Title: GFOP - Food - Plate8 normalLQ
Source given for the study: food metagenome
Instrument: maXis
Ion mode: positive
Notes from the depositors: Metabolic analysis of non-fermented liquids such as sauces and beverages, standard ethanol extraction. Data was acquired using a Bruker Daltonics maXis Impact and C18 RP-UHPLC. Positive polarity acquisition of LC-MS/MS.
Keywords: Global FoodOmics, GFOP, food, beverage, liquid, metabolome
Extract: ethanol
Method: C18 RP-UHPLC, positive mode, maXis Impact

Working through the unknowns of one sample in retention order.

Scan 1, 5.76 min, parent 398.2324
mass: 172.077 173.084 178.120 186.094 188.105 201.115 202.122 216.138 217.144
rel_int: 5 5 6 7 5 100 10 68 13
label: [C11H10NO+] - - - - [C13H15NO+•] [C13H16NO+] [C14H18NO+] [C11H21O4+]
Call: Best ion formula, uncertain: C24H32NO4+.

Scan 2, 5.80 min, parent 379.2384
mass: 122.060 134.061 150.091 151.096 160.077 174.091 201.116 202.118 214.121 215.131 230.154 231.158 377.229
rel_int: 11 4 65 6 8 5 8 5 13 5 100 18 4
label: [C7H8NO+] [C8H8NO+] [C9H12NO+] - - [C11H12NO+] - - - - [C15H20NO+] - -
Call: Best ion formula, uncertain: C24H31N2O2+.

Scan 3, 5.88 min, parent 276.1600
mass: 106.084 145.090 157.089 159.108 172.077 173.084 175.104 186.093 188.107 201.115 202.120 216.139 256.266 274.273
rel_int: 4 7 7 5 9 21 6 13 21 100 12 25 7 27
label: - - - - - [C11H11NO+•] - - [C12H14NO+] [C13H15NO+•] - - - -
Call: Best ion formula, uncertain: C16H22NO3+.
Structure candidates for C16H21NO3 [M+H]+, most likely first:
  17% COC(=O)C1C(=O)N(C)c2cc(C)c(C)cc2C1(C)C
  83% other

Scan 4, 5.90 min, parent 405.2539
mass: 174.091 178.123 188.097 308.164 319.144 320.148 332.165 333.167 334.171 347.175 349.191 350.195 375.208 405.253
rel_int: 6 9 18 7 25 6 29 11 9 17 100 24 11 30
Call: Precursor loses C4H8 to 349.191. Ranked ion formulas (unconfirmed): C26H33N2O2+, score 0.37.

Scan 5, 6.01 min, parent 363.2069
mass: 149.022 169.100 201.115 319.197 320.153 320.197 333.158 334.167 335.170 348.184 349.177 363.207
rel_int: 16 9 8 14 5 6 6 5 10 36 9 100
label: - [C13H13+] [C13H15NO+•] - [C20H20N2O2+•] - - [C21H22N2O2+•] - [C22H24N2O2+•] - [C23H27N2O2+ precursor]
Call: Best ion formula, uncertain: C23H27N2O2+. This scan alone may not settle the call.
Structure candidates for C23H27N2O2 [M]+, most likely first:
  18% CCOc1ccc(-n2c(-c3ccc(OC)cc3)c[n+]3c2CCCCC3)cc1
  82% other

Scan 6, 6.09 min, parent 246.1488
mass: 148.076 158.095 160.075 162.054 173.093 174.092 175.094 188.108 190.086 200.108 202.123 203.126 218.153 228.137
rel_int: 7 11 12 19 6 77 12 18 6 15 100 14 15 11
label: [C9H10NO+] - [C10H10NO+] [C9H8NO2+] - [C11H12NO+] - - [C11H12NO2+] - [C13H16NO+] - [C14H20NO+] -
Call: C15H20NO2+; most likely C15H19NO2 as [M+H]+. No structure assigned.

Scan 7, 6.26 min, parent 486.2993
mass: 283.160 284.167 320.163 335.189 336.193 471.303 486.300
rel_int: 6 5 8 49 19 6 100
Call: Ranked ion formulas (unconfirmed): C24H44N3O5S+, score 0.23.

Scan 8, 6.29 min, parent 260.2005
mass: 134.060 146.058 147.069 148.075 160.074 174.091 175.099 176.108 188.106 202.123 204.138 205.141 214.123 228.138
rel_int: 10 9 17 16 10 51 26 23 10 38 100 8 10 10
label: [C8H8NO+] - - [C9H10NO+] - [C11H12NO+] [C11H13NO+•] - [C12H14NO+] [C13H16NO+] [C13H18NO+] - - -
Call: C17H26NO+; most likely C17H25NO as [M+H]+. No structure assigned.

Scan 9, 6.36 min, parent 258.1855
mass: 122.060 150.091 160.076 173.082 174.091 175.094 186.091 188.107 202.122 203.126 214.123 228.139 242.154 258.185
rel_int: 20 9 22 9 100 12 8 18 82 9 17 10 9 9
label: [C7H8NO+] [C9H12NO+] [C10H10NO+] - [C11H12NO+] - [C12H12NO+] [C12H14NO+] [C13H16NO+] - [C14H16NO+] [C15H18NO+] [C16H20NO+] [C17H24NO+ precursor]
Call: C17H24NO+; most likely C17H23NO as [M+H]+. No structure assigned.

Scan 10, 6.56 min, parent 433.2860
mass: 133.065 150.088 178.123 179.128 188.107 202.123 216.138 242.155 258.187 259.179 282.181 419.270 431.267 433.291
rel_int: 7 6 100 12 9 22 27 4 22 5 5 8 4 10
label: [C9H9O+] - [C11H16NO+] - [C12H14NO+] [C13H16NO+] [C14H18NO+] - - - - [C27H35N2O2+] - -
Call: Best ion formula, uncertain: C28H37N2O2+.

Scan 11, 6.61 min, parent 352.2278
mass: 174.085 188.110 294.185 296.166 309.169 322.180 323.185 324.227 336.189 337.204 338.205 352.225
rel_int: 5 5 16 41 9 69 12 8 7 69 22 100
label: - - [C20H24NO+] [C19H22NO2+] - [C21H24NO2+] - - - [C22H27NO2+•] - [C23H30NO2+ precursor]
Call: C23H30NO2+; most likely C23H29NO2 as [M+H]+. No structure assigned.

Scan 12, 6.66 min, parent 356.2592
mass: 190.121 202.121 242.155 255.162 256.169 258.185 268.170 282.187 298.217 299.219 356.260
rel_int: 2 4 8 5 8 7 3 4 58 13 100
label: - - [C16H20NO+] - [C17H22NO+] [C17H24NO+] [C18H22NO+] - [C20H28NO+] - [C23H34NO2+ precursor]
Call: C23H34NO2+; most likely C23H33NO2 as [M+H]+. No structure assigned.

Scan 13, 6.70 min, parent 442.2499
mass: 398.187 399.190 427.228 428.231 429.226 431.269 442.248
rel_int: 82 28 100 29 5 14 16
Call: Best ion formula, uncertain: C28H32N3O2+.

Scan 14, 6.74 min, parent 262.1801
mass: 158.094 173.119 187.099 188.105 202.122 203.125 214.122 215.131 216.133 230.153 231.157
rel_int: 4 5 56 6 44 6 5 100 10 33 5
label: - - [C12H13NO+•] - [C13H16NO+] - [C14H16NO+] [C14H17NO+•] - [C15H20NO+] -
Call: C16H24NO2+; most likely C16H23NO2 as [M+H]+. No structure assigned.

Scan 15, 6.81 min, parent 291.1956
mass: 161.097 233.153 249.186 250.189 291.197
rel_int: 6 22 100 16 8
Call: Best ion formula, uncertain: C18H27O3+. The call may need more than this one scan.
